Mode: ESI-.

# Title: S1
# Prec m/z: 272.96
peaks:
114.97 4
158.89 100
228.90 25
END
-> Reads as inorganic or metal-containing ion.

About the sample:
MS platform: LTQ-FT
